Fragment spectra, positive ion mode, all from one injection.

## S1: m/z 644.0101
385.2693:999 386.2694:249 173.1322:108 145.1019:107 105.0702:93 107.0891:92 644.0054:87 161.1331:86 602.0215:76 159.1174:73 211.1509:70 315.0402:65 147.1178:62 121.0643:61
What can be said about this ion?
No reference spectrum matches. No confident formula. By mass alone: 173.1322 C13H17+, 161.1331 C12H17+, 159.1174 C12H15+, 145.1019 C11H13+, 105.0702 C8H9+. tR 5.5 min.

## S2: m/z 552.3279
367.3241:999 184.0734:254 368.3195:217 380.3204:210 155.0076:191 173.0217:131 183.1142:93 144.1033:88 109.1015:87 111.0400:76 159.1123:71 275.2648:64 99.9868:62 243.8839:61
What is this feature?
Ion formula C26H51NO9P+; adduct and structure open. This scan alone may not settle the call. tR 6.5 min.

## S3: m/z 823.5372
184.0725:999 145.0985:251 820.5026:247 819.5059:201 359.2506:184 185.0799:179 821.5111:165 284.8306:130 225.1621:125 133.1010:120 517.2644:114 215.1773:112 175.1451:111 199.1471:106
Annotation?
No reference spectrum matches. No confident formula. By mass alone: 133.1010 C10H13+. tR 8.6 min.

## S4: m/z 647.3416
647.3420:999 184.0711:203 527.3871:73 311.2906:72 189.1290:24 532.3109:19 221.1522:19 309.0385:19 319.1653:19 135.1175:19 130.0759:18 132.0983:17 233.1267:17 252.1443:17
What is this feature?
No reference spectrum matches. No confident formula. By mass alone: 135.1175 C10H15+. tR 6.9 min.

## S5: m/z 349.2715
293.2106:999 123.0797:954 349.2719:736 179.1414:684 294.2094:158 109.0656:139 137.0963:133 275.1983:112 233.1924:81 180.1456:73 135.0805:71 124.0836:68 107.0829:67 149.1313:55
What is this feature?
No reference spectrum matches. No confident formula. By mass alone: 137.0963 C9H13O+, 135.0805 C9H11O+. tR 6.6 min.

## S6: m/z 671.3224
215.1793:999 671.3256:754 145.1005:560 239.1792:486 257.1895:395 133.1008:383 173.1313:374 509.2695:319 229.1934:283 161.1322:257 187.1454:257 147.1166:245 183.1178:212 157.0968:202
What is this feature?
Ion formula probably C31H52NaO14+. This scan alone may not settle the call. Confidence 0.66. tR 5.1 min.
Peak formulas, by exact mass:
133.1008 C10H13+
145.1005 C11H13+
147.1166 C11H15+
161.1322 C12H17+
183.1178 C14H15+
215.1793 C16H23+
239.1792 C18H23+
257.1895 C18H25O+
671.3256 precursor

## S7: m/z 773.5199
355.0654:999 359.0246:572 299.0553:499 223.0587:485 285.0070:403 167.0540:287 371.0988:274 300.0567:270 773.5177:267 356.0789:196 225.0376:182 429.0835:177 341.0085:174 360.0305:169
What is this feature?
Likely siloxane background ion. This scan alone may not settle the call. Confidence 0.93. tR 9.0 min.

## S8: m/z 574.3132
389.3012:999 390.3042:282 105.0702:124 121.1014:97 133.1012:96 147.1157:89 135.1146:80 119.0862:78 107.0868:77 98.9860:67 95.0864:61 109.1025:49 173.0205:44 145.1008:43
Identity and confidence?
Ion formula probably C28H49NO9P+. This scan alone may not settle the call. tR 6.0 min.

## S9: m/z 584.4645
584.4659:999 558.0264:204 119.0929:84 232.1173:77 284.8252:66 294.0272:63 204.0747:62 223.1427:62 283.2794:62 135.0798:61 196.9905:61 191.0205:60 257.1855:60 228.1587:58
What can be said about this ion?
Ion formula probably C35H63NNaO4+. This ion alone may not settle the call. tR 8.9 min.

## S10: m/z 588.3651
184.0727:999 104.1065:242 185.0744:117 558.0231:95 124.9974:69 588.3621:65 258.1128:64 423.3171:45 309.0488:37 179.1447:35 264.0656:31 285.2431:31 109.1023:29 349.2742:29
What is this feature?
Probably PC 22:3, C30H54NO8P, as [M+H]+. Confidence 0.86. tR 5.4 min.
Peak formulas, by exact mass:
104.1065 C5H14NO+
184.0727 C5H15NO4P+
258.1128 C15H16NO3+
588.3621 precursor

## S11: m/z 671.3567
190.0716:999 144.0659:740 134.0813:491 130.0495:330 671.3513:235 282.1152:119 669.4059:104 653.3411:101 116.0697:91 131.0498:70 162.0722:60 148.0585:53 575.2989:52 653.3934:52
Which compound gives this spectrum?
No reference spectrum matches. No confident formula. By mass alone: 144.0659 C6H10NO3+, 134.0813 C5H12NO3+, 130.0495 C5H8NO3+. tR 6.7 min.

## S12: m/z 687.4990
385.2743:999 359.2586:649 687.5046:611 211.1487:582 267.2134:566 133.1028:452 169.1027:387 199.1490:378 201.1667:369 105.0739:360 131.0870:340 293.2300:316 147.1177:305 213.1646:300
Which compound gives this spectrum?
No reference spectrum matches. No confident formula. tR 8.3 min.

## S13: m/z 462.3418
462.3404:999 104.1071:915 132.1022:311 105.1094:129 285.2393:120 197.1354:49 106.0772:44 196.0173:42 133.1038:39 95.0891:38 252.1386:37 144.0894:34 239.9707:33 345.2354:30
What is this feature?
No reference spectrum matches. Candidate ion formulas, none certain: C24H48NO7+ (52% of fragment height). By mass alone: 132.1022 C6H14NO2+, 104.1071 C5H14NO+. tR 5.7 min.

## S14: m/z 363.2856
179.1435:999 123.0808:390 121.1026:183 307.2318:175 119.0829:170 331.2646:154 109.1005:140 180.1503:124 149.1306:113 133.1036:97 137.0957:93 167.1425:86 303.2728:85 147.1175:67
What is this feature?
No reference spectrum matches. Candidate ion formulas, none certain: C18H39N2O5+ (46% of fragment height). By mass alone: 147.1175 C11H15+, 123.0808 C8H11O+. tR 8.3 min.

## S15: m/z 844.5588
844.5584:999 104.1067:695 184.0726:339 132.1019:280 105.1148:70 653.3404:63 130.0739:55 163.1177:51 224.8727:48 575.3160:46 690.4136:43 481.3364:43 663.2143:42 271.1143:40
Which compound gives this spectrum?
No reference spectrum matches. No confident formula. By mass alone: 132.1019 C6H14NO2+, 104.1067 C5H14NO+. tR 7.4 min.

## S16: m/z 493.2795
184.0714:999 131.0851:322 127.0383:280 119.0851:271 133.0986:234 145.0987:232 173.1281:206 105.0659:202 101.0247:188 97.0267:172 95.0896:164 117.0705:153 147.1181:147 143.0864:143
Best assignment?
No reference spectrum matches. No confident formula. By mass alone: 131.0851 C10H11+, 119.0851 C9H11+, 117.0705 C9H9+, 105.0659 C3H9N2O2+. tR 5.5 min.

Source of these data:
Source given for the study: Coral
Instrument: Q Exactive
Material: whole coral
Study: Coral Organelles
Tags: Coral, non-targted metabolomics
